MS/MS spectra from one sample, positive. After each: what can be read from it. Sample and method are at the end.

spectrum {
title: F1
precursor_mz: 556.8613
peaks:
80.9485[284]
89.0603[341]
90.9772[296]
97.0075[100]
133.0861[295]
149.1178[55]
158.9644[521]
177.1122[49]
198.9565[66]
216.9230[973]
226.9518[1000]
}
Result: Likely inorganic or metal-containing ion. Confidence 0.80. Retention 736 s. CE 27.5.

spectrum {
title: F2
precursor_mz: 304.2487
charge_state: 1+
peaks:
69.0707[252] [C5H9+]
82.9456[43]
90.9771[98]
97.0064[120]
111.1173[1000] [C8H15+]
113.0603[55] [C6H9O2+]
199.1694[78] [C12H23O2+]
203.1283[63] [C10H19O4+]
}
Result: [M+NH4]+ of C16H30O4, probably 2,2,4-Trimethyl-1,3-pentadienol diisobutyrate, CC(C)C(=O)OCC(C)(C)C(OC(=O)C(C)C)C(C)C. Likely class: Carboxylic acids and derivatives. Confidence 0.87. Retention 736 s. CE 27.5.
Candidates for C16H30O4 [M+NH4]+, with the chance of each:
- 2,2,4-Trimethyl-1,3-pentadienol diisobutyrate, CC(C)C(=O)OCC(C)(C)C(OC(=O)C(C)C)C(C)C, p=0.87
- (3-butanoyloxy-2,2,4-trimethylpentyl) butanoate, CCCC(=O)OCC(C)(C)C(OC(=O)CCC)C(C)C, p=0.04
- other, p=0.09

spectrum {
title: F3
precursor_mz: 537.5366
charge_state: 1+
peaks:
281.2955[279] [C18H37N2+]
282.2796[1000] [C18H36NO+]
299.3061[306] [C18H39N2O+]
}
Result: Likely N-[2-(hexadecanoylamino)ethyl]hexadecanamide, CCCCCCCCCCCCCCCC(=O)NCCNC(=O)CCCCCCCCCCCCCCC or a close isomer (C34H68N2O2, [M+H]+). Likely class: Fatty Acyls. Confidence 0.73. Retention 737 s. CE 27.5.
Candidates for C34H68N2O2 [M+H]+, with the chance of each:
- N-[2-(hexadecanoylamino)ethyl]hexadecanamide, CCCCCCCCCCCCCCCC(=O)NCCNC(=O)CCCCCCCCCCCCCCC, p=0.73
- 2-hexyl-N-[2-(2-hexyldecanoylamino)ethyl]decanamide, CCCCCCCCC(CCCCCC)C(=O)NCCNC(=O)C(CCCCCC)CCCCCCCC, p=0.04
- other, p=0.23

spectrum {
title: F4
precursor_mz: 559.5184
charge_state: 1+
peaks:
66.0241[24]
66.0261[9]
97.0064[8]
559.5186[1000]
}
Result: Composition C34H68N2NaO2+; not identified further. This ion alone may not settle the call. Retention 737 s. CE 27.5.

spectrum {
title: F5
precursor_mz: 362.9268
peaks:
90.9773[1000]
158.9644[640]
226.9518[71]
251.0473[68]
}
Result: Probably not a sample metabolite as such: salt cluster ion, C5H5O10Na6+. Confidence 0.94. Retention 738 s. CE 27.5.

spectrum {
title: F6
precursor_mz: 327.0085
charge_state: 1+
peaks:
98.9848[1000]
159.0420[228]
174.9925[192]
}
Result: Tentative composition C9H19Cl3O4P+. Retention 738 s. CE 27.5.

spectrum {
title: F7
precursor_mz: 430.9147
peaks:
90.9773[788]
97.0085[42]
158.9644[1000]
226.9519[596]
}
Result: Probably not a sample metabolite as such: salt cluster ion, C6H6O12Na7+. Confidence 0.84. Retention 738 s. CE 27.5.

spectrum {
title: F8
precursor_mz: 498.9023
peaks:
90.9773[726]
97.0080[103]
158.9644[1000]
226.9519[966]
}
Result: Probably not a sample metabolite as such: salt cluster ion, C7H3O10F6Na6+. Confidence 0.96. Retention 738 s. CE 27.5.

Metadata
Sample origin: Homo sapiens
Mass spectrometer: Thermo Q Exactive Orbitrap
Sample metadata: treatment: adipogenic differentiation cocktail; time: day 12; method: ACN phase; reversed phase C18; positive mode; extract: ACN phase; strain: TERT-hWA; material: Adipocyte spheroids
Dataset: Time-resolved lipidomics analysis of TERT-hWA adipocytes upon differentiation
